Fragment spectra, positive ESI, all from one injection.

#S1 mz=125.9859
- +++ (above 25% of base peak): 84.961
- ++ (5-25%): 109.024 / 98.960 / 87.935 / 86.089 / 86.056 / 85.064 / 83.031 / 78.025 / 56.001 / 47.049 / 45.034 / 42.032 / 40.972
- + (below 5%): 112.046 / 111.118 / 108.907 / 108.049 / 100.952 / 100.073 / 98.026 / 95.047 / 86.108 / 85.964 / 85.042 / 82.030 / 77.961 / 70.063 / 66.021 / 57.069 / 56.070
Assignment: Unassigned. Retention 15.3 min.

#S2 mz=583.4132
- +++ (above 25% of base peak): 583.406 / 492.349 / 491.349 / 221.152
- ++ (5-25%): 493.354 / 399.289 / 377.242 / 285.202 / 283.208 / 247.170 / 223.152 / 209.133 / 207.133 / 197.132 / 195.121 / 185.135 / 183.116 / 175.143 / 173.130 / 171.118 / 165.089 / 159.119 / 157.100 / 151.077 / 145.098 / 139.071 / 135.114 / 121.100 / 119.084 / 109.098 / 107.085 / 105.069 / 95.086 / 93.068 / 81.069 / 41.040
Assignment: The ion is C40H55O3+. Class: Prenol lipids. This scan alone may not settle the call. Estimated probability 0.91. Retention 32.0 min.
Ranked candidates for C40H56O4 [M+H-H2O]+: 0.18 violaxanthin, CC(C=CC=C(C)C=CC12OC1(C)CC(O)CC2(C)C)=CC=CC=C(C)C=CC=C(C)C=CC12OC1(C)CC(O)CC2(C)C; 0.07 9'-cis-neoxanthin, CC(C=C=C1C(C)(C)CC(O)CC1(C)O)=CC=CC(C)=CC=CC=C(C)C=CC=C(C)C=CC12OC1(C)CC(O)CC2(C)C; 0.75 something else

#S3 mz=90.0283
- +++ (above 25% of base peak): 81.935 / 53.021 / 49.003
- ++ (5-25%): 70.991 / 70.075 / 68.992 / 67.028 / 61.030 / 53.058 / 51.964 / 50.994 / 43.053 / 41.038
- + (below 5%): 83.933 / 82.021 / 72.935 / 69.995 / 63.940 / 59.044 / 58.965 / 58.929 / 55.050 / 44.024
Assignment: No annotation. Retention 14.1 min.

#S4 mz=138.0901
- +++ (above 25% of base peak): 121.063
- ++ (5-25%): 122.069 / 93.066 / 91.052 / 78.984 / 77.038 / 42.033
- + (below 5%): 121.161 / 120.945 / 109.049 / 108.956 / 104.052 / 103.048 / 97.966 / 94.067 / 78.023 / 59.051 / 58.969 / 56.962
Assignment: Neutral losses: NH3 to 121.063. The ion is C8H12NO+. Class: Benzene and substituted derivatives. This scan alone may not settle the call. Estimated probability 0.97. Retention 7.6 min.

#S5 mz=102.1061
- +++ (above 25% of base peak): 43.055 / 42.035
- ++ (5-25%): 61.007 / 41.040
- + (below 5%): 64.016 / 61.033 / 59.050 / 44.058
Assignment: Small ions: 43.055 C3H7+. Retention 17.6 min.

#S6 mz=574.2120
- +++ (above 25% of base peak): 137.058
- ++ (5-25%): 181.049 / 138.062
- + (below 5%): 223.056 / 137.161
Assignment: Tentatively 10-Hydroxyoleuropein, COC(=O)C1=COC(OC2OC(CO)C(O)C(O)C2O)C(=CCO)C1CC(=O)OCCc1ccc(O)c(O)c1 or a related isomer (C25H32O14, [M+NH4]+). Class: Prenol lipids. Estimated probability 0.52. Retention 22.6 min.
Ranked candidates for C25H32O14 [M+NH4]+: 0.41 10-Hydroxyoleuropein, COC(=O)C1=COC(OC2OC(CO)C(O)C(O)C2O)C(=CCO)C1CC(=O)OCCc1ccc(O)c(O)c1; 0.20 CC=C1C(OC2OC(CO)C(O)C(O)C2O)OC=C(C(=O)OC)C1(O)CC(=O)OCCc1ccc(O)c(O)c1; 0.39 something else

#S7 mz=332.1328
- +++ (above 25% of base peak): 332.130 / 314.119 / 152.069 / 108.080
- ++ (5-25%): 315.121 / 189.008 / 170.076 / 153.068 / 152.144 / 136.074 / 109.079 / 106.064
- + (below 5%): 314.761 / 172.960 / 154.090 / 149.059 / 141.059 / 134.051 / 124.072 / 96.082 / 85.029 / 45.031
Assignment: Neutral losses: C6H12O6 to 152.069. Small ions: 152.144 C10H18N+, 108.080 C7H10N+. Candidate ion formulas, none certain: C12H23NNaO8+ (score 0.30, explains 66%). Retention 7.4 min.

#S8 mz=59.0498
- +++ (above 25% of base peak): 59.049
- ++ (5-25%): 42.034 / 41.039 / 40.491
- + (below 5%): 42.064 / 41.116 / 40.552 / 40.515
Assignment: Neutral losses: H2O to 41.039. Best ion formula, uncertain: C3H7O+. Retention 8.4 min.

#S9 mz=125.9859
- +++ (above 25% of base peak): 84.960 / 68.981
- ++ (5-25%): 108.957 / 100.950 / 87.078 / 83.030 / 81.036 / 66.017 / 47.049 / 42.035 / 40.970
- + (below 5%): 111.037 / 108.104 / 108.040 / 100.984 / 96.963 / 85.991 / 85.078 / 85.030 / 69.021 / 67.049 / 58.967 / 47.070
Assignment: Not annotated. Retention 13.8 min.

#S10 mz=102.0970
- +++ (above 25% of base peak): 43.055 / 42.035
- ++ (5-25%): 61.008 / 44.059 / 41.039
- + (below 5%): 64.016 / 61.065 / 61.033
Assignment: Unassigned. Retention 17.7 min.

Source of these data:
Organism: Fraxinus excelsior
Acquired on: 6520 Q-TOF LC/MS (Agilent)
Extract: 80% methanol
Material: leaf
Health: low susceptibility to ash dieback (tolerant)
Genotype: tree genotype A
Dataset: MetaboLights MTBLS372 - GNPS Metabolomic profiling of Fraxinus excelsior genotypes tolerant or susceptible to ash dieback disease reveals changes in iridoid glycosides
Accession: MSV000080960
